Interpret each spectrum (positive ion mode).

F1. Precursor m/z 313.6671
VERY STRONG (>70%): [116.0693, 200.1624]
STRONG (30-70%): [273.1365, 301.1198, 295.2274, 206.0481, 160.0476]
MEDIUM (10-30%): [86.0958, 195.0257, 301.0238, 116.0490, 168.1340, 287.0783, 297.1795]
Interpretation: Small ions: 86.0958 C5H12N+. Commonly read as 86.0958 (leucine or isoleucine immonium), though other structures fit. Eluted at 4.2 min.

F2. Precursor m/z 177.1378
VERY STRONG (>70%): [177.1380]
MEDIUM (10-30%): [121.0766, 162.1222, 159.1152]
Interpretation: Ion formula probably C11H17N2+. Eluted at 4.3 min.

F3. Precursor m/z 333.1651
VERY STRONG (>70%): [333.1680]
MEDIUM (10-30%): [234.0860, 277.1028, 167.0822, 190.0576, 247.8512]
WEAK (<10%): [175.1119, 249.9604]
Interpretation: Ion formula probably C17H26NaO5+. Another ion of the same compound would help confirm this. Estimated probability 0.80. Eluted at 4.9 min.
Fragment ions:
  m/z 175.1119 C12H15O+
  m/z 277.1028 C13H18NaO5+ (loss of C4H8)
  m/z 333.1680 precursor

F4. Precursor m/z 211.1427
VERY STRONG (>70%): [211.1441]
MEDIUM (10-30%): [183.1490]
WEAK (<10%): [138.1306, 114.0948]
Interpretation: [M+H]+ of C11H18N2O2; a weak lead is Cyclo(proline-leucine), CC(C)CC1NC(=O)C2CCCN2C1=O or something close to it. Likely class: Carboxylic acids and derivatives. Estimated probability 0.60. Eluted at 6.2 min.
Fragment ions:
  m/z 183.1490 C10H19N2O+ (loss of CO)
  m/z 211.1441 precursor
Structure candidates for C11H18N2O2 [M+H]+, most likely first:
  Cyclo(proline-leucine), CC(C)CC1NC(=O)C2CCCN2C1=O, p=0.60
  CCCCC1NC(=O)C2CCCN2C1=O, p=0.03
  not listed, p=0.37

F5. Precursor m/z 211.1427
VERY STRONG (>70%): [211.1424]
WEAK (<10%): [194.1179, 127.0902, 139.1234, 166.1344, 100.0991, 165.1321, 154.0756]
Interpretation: The ion is C11H19N2O2+. This scan alone may not settle the call. Eluted at 4.7 min.

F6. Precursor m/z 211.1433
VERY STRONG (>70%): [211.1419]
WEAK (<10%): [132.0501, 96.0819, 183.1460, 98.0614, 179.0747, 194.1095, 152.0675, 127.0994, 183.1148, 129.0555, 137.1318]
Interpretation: The ion is C11H19N2O2+. This scan alone may not settle the call. Eluted at 4.7 min.

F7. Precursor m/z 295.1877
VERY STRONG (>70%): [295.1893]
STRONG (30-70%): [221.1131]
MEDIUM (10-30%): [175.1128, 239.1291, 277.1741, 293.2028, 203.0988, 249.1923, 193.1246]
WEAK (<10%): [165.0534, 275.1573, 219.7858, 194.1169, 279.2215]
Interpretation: The ion is C17H27O4+. This scan alone may not settle the call. Eluted at 5.1 min.

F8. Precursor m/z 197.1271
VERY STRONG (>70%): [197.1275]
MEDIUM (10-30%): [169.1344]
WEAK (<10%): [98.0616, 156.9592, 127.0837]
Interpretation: Ion formula probably C10H17N2O2+. Estimated probability 0.64. Eluted at 5.8 min.
Fragment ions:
  m/z 98.0616 C5H8NO+ (loss of C5H9NO)
  m/z 169.1344 C9H17N2O+ (loss of CO)
  m/z 197.1275 precursor

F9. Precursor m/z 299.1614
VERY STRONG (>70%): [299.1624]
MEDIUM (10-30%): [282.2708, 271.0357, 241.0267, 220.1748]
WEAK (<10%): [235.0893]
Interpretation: The ion is C17H24NaO3+. Another ion of the same compound would help confirm this. Eluted at 5.7 min.

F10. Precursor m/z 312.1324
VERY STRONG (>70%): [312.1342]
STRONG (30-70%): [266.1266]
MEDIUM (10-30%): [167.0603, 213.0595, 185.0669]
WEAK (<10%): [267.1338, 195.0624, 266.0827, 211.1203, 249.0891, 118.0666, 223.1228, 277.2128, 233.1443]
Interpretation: Ion C17H18N3O3+, likely [M+H]+ of C17H17N3O3; structure open. Estimated probability 0.87. Eluted at 5.0 min.
Fragment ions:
  m/z 118.0666 C8H8N+
  m/z 167.0603 C11H7N2+
  m/z 223.1228 C15H15N2+ (loss of C2H3NO3)
  m/z 266.0827 C16H12NO3+ (loss of CH6N2)
  m/z 266.1266 C16H16N3O+ (loss of CH2O2)
  m/z 312.1342 precursor
Structure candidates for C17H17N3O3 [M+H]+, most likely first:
  CC(C)C(NC(=O)c1nccc2c1[nH]c1ccccc12)C(=O)O (in silico), p=0.09
  CC(C)C(NC(=O)c1cc2c(cn1)[nH]c1ccccc12)C(=O)O, p=0.05
  not listed, p=0.86

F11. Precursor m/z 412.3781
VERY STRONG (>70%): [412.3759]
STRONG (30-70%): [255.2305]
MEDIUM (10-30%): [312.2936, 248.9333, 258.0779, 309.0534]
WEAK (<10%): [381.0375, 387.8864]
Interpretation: Ion formula probably C25H50NO3+. Eluted at 6.1 min.

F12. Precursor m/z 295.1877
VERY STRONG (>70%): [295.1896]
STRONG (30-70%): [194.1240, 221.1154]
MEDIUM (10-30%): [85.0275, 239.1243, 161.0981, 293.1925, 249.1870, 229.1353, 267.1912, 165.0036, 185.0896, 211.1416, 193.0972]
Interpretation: The ion is C17H27O4+. This scan alone may not settle the call. Eluted at 5.2 min.

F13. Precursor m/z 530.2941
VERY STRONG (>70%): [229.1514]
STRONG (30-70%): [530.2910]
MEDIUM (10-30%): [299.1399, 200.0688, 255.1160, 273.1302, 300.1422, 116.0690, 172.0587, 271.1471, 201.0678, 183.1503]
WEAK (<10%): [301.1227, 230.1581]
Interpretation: Small ions: 116.0690 C5H10NO2+. Eluted at 4.4 min.

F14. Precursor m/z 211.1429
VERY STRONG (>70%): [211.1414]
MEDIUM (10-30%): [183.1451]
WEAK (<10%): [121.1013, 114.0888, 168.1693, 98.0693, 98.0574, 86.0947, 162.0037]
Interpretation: Ion C11H19N2O2+, likely [M+H]+ of C11H18N2O2; structure open. Eluted at 5.1 min.

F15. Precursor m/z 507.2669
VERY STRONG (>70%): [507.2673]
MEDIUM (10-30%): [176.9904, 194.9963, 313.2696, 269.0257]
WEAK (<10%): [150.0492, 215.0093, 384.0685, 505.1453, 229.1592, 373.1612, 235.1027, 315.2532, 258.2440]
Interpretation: Tentatively the lipid LPG 16:0 (C22H45O9P, [M+Na]+). Another ion of the same compound would help confirm this. Estimated probability 0.69. Eluted at 6.0 min.
Fragment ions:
  m/z 229.1592 C16H21O+
  m/z 313.2696 C19H37O3+
  m/z 315.2532 C18H35O4+
  m/z 373.1612 C14H30O9P+
  m/z 507.2673 precursor

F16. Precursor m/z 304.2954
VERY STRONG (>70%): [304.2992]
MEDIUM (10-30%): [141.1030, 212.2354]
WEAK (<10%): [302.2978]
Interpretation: The ion is C21H38N+. This scan alone may not settle the call. Eluted at 5.9 min.

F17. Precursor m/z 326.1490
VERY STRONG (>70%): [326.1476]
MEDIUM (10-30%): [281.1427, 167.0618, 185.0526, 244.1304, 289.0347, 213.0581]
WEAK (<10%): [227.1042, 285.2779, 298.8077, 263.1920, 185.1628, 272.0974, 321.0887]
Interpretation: Ion formula probably C18H20N3O3+. This scan alone may not settle the call. Eluted at 5.3 min.

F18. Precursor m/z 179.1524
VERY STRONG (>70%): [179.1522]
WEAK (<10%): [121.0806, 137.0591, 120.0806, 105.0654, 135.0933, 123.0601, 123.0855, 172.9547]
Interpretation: Ion formula probably C11H19N2+. This scan alone may not settle the call. Eluted at 4.8 min.

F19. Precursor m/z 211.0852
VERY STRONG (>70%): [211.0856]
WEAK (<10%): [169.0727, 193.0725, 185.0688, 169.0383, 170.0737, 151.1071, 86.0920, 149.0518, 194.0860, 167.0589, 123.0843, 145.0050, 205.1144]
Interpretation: Ion formula probably C13H11N2O+. Eluted at 4.3 min.

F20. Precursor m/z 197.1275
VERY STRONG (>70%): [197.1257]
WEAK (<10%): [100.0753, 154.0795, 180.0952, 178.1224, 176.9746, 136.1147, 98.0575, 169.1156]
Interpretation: Ion formula probably C10H17N2O2+. This scan alone may not settle the call. Eluted at 5.9 min.

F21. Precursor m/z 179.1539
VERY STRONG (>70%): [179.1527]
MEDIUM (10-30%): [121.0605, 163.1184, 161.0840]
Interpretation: Ion formula probably C11H19N2+. This scan alone may not settle the call. Eluted at 4.6 min.

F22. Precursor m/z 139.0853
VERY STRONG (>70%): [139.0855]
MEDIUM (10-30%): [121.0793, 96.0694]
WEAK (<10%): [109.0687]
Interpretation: The ion is C7H11N2O+. This scan alone may not settle the call. Eluted at 5.3 min.

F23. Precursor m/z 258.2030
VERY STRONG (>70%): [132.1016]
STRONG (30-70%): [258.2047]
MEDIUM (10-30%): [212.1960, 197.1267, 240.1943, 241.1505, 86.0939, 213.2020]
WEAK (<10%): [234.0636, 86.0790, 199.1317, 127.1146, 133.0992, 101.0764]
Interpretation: Ion C14H28NO3+, likely [M+H]+ of C14H27NO3; structure open. This scan alone may not settle the call. Estimated probability 0.84. Eluted at 5.0 min.
Fragment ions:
  m/z 132.1016 C6H14NO2+
  m/z 133.0992 C10H13+
  m/z 199.1317 C11H19O3+ (loss of C3H9N)
  m/z 240.1943 C14H26NO2+ (loss of H2O)
  m/z 258.2047 precursor

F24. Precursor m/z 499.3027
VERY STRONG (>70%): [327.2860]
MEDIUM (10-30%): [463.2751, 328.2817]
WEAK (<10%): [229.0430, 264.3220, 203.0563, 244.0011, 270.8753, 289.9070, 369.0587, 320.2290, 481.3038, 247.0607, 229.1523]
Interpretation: Tentatively the lipid LPG 17:0 (C23H47O9P, [M+H]+). This scan alone may not settle the call. Estimated probability 0.67. Eluted at 6.2 min.
Fragment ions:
  m/z 203.0563 C8H11O6+
  m/z 327.2860 C20H39O3+

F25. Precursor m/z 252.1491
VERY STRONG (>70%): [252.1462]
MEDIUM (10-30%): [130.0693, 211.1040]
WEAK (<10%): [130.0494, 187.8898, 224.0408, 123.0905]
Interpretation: The ion is C16H18N3+. This scan alone may not settle the call. Eluted at 4.4 min.

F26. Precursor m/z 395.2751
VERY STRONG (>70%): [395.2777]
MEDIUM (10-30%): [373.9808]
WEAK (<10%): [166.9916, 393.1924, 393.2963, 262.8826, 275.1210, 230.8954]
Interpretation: Ion formula probably C21H40NaO5+. Another ion of the same compound would help confirm this. Eluted at 6.2 min.

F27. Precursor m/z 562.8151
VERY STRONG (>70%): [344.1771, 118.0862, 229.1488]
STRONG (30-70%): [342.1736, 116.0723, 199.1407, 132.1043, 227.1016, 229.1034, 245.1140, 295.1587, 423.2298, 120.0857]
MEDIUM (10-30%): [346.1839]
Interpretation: Small ions: 118.0862 C5H12NO2+, 116.0723 C5H10NO2+. Eluted at 4.1 min.

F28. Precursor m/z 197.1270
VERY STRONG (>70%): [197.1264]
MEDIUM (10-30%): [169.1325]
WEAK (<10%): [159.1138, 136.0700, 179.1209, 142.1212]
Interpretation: Ion formula probably C10H17N2O2+. Estimated probability 0.52. Eluted at 4.4 min.
Fragment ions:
  m/z 142.1212 C8H16NO+ (loss of C2HNO)
  m/z 159.1138 C7H15N2O2+ (loss of C3H2)
  m/z 169.1325 C9H17N2O+ (loss of CO)
  m/z 197.1264 precursor

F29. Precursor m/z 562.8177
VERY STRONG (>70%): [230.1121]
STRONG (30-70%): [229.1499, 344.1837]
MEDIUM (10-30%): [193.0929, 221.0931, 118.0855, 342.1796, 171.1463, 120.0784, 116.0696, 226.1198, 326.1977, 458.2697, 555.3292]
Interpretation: Small ions: 118.0855 C5H12NO2+, 116.0696 C5H10NO2+. Eluted at 4.3 min.

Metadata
Source given for the study: Staphylococcus
MS platform: maXis
Run details: medium: Tryptic Soy Broth; setting: healthy human skin isolate; material: bacterial culture supernatant extract; extract: methanol
Data set: Staphylococcus healthy skin isolates
Accession: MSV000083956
